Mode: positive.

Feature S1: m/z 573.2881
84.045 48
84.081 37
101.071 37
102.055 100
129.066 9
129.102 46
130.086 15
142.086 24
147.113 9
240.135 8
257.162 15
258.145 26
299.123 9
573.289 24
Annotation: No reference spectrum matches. Tentative formulas, best first: C24H41N6O10+ 0.17. Fragments with one fitting formula: 147.113 C6H15N2O2+, 142.086 C7H12NO2+, 129.102 C6H13N2O+, 129.066 C5H9N2O2+, 102.055 C4H8NO2+, 101.071 C4H9N2O+, 84.081 C5H10N+, 84.045 C4H6NO+. RT 2.0 min.

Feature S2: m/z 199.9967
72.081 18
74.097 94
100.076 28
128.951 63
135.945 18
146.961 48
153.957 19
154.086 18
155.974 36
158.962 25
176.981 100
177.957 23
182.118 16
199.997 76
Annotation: Reads as inorganic or metal-containing ion. RT 2.0 min.

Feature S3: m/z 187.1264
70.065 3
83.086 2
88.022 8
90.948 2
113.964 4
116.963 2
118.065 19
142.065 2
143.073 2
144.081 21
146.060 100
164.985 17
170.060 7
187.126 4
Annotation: Best ion formula, uncertain: C9H19N2S+. This scan alone may not settle the call. Some main peaks are unassigned, so the spectrum may be mixed. RT 2.0 min.

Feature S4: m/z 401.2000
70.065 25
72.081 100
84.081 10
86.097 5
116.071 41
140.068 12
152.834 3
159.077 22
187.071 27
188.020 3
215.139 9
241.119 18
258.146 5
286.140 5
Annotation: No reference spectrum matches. No formula scored well. Fragments with one fitting formula: 159.077 C6H11N2O3+, 116.071 C5H10NO2+, 86.097 C5H12N+, 84.081 C5H10N+, 72.081 C4H10N+, 70.065 C4H8N+. RT 2.0 min.

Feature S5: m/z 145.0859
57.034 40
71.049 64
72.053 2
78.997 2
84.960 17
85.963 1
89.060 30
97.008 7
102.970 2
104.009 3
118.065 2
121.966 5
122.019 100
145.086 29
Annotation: The ion is C7H13O3+. RT 2.0 min.
Assigned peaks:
- m/z 57.034 C3H5O+ loss of C4H8O2
- m/z 71.049 C4H7O+ loss of C3H6O2
- m/z 89.060 C4H9O2+ loss of C3H4O
- m/z 145.086 precursor
Ranked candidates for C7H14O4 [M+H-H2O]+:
- 46% 1-butyrylglycerol, CCCC(=O)OCC(O)CO
- 4% 3,3-dihydroxypropyl butanoate, CCCC(=O)OCCC(O)O
- 3% 2,3-dihydroxypropyl 2-methylpropanoate, CC(C)C(=O)OCC(O)CO
- 47% not listed

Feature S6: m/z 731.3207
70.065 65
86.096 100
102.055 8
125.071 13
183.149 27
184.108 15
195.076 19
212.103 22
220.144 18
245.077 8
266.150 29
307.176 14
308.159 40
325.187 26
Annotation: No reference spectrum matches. No formula scored well. Fragments with one fitting formula: 125.071 C6H9N2O+, 102.055 C4H8NO2+, 86.096 C5H12N+, 70.065 C4H8N+. RT 2.0 min.

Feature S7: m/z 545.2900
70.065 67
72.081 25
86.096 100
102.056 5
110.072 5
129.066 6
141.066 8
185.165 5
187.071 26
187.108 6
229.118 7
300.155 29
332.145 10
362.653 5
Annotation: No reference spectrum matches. No formula scored well. Fragments with one fitting formula: 141.066 C6H9N2O2+, 129.066 C5H9N2O2+, 86.096 C5H12N+, 72.081 C4H10N+, 70.065 C4H8N+. RT 2.1 min.

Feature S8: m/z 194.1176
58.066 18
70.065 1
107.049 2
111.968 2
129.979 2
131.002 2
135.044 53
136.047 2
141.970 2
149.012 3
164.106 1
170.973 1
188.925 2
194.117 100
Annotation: C11H16NO2+; most likely C11H16NO2 as [M]+. No structure assigned. RT 2.1 min.
Assigned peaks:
- m/z 58.066 C3H8N+
- m/z 107.049 C7H7O+ loss of C4H9NO
- m/z 135.044 C8H7O2+ loss of C3H9N
- m/z 194.117 precursor
Ranked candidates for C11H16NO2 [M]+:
- 57% (4-carboxyphenyl)methyl-trimethylazanium, C[N+](C)(C)Cc1ccc(C(=O)O)cc1
- 6% (3-carboxyphenyl)methyl-trimethylazanium, C[N+](C)(C)Cc1cccc(C(=O)O)c1
- 37% not listed

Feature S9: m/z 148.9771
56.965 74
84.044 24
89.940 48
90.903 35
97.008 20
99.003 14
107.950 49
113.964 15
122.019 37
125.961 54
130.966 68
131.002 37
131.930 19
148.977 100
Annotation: Reads as inorganic or metal-containing ion. RT 2.1 min.

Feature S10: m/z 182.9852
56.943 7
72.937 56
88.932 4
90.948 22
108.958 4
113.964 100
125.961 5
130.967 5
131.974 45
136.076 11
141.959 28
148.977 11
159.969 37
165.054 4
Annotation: Reads as inorganic or metal-containing ion. RT 2.1 min.

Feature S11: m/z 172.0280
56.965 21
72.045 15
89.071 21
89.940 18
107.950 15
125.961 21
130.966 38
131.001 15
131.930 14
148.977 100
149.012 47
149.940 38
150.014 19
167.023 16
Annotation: Reads as inorganic or metal-containing ion. RT 2.1 min.

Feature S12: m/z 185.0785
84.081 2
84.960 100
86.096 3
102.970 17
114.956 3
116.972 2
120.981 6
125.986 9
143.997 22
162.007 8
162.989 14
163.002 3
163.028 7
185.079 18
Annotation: Best ion formula, uncertain: C7H14NaO4+. The call may need more than this one scan. Some main peaks are unassigned, so the spectrum may be mixed. RT 2.1 min.

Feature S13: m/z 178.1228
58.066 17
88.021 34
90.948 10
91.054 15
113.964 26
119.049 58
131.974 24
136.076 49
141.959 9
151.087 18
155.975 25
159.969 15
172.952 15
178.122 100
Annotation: The ion is C11H16NO+. RT 2.1 min.

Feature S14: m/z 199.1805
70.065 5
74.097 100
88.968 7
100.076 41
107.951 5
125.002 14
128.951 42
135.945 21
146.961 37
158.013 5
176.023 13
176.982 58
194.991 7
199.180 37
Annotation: C11H23N2O+; most likely C11H22N2O as [M+H]+. No structure assigned. Some main peaks are unassigned, so the spectrum may be mixed. RT 2.1 min.

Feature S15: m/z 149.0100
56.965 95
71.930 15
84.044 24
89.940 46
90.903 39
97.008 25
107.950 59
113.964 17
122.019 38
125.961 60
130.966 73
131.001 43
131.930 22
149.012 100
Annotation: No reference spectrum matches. No formula scored well. Fragments with one fitting formula: 84.044 C4H6NO+. RT 2.2 min.

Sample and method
Source: Escherichia coli
Acquired on: Q Exactive
Preparation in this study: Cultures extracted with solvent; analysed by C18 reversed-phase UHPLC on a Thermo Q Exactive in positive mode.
Method: C18 RP-UHPLC positive, Q Exactive
Data set: cheese cultures - Jan 2018
Keywords: cheese, bacteria, fungi, untargeted
Repository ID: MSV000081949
